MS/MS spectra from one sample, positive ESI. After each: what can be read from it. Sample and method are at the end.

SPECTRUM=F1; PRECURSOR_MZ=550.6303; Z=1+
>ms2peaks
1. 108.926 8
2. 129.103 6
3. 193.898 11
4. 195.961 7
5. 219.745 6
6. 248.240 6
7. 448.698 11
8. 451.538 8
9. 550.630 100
Likely inorganic or metal-containing ion. Estimated probability 0.65. Eluted at 7.4 min.

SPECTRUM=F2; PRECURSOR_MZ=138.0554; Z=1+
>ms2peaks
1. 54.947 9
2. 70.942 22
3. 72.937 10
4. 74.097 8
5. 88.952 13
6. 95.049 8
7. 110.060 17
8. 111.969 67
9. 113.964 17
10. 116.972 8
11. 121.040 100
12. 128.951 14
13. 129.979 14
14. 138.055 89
Assigned ions: 110.060 C6H8NO+, 95.049 C6H7O+. Tentative composition C7H8NO2+. Some main peaks are unassigned, so the spectrum may be mixed. Eluted at 9.4 min.

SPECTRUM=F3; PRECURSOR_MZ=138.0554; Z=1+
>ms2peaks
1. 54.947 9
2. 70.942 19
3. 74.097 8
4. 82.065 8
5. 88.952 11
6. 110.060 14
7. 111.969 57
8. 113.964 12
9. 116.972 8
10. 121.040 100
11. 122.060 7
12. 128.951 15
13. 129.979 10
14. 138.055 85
Fragments: 110.060 C6H8NO+, 82.065 C5H8N+. Tentative composition C7H8NO2+. Some main peaks are unassigned, so the spectrum may be mixed. Eluted at 9.9 min.

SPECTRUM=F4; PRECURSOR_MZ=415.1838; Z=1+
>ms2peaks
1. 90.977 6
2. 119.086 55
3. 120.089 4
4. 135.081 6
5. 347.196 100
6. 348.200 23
By mass alone: 135.081 C9H11O+, 119.086 C9H11+. Eluted at 6.3 min.

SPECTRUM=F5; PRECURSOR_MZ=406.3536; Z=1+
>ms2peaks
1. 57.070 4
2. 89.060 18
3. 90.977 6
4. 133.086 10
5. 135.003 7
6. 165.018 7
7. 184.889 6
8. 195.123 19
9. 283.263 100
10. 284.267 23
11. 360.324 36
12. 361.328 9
Tentative composition C22H48NO5+. The call may need more than this one scan. Some main peaks are unassigned, so the spectrum may be mixed. Eluted at 7.0 min.

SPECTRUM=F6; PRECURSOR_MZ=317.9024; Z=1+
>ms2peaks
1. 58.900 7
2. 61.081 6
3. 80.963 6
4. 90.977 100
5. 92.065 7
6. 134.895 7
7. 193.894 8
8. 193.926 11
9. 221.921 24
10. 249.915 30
Likely inorganic or metal-containing ion. Estimated probability 0.80. Eluted at 8.3 min.

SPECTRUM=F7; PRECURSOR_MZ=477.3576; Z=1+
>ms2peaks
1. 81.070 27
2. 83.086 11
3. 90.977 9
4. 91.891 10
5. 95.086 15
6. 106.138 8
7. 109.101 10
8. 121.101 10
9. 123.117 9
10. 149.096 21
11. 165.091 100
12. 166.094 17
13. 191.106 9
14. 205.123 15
Peaks explained: 165.091 C10H13O2+, 81.070 C6H9+. C29H49O5+; most likely C29H48O5 as [M+H]+. No structure assigned. Likely class: Prenol lipids. Estimated probability 0.81. Eluted at 6.7 min.

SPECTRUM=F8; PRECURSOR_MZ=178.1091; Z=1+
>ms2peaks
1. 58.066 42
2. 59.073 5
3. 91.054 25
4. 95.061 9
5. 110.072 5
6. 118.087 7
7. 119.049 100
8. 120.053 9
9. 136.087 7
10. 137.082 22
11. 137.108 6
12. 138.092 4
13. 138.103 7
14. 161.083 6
Assigned ions: 161.083 C8H9N4+, 138.103 C7H12N3+, 137.082 C6H9N4+, 136.087 C7H10N3+, 95.061 C5H7N2+, 58.066 C3H8N+. C8H12N5+; most likely C8H11N5 as [M+H]+. No structure assigned. Eluted at 8.3 min.

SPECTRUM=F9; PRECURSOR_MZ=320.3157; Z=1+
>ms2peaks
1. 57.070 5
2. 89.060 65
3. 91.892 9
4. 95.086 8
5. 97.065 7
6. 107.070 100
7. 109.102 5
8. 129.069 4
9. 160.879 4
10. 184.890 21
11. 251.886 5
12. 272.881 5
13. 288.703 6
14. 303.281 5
Assigned ions: 109.102 C8H13+, 107.070 C4H11O3+, 97.065 C6H9O+, 95.086 C7H11+. Tentative composition C18H42NO3+. Estimated probability 0.70. Eluted at 6.7 min.
Chance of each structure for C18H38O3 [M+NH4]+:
- 0.51 2-(2-tetradecoxyethoxy)ethanol, CCCCCCCCCCCCCCOCCOCCO
- 0.49 not listed

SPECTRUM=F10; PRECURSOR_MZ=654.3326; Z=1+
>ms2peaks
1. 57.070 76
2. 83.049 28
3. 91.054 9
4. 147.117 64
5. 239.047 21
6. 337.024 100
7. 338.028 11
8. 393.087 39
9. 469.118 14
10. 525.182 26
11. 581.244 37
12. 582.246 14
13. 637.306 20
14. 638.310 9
C33H54NO8P2+; most likely C33H50O8P2 as [M+NH4]+. No structure assigned. Estimated probability 0.76. Eluted at 6.7 min.
Chance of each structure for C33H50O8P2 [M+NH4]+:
- 0.39 CC(C)(C)c1ccc(OP2(=O)OCC3(CO2)COP(=O)(Oc2ccc(C(C)(C)C)cc2C(C)(C)C)OC3)c(C(C)(C)C)c1
- 0.61 not listed

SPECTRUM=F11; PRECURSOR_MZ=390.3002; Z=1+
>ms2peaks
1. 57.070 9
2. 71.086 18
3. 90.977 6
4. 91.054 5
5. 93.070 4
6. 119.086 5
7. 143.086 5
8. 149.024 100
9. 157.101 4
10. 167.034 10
Fragments: 149.024 C8H5O3+, 119.086 C9H11+, 71.086 C5H11+, 57.070 C4H9+. Tentative composition C24H40NO3+. Likely class: Benzene and substituted derivatives. Estimated probability 0.52. Eluted at 6.5 min.

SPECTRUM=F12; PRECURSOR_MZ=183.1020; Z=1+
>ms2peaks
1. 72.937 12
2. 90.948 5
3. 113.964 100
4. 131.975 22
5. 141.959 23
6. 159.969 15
Likely inorganic or metal-containing ion. Estimated probability 0.80. Eluted at 9.4 min.

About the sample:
Species: Homo sapiens
MS platform: Q Exactive
Study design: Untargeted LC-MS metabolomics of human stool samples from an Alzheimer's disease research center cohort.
Material: stool
Study: U19 Stanford ADRC Samples
Repository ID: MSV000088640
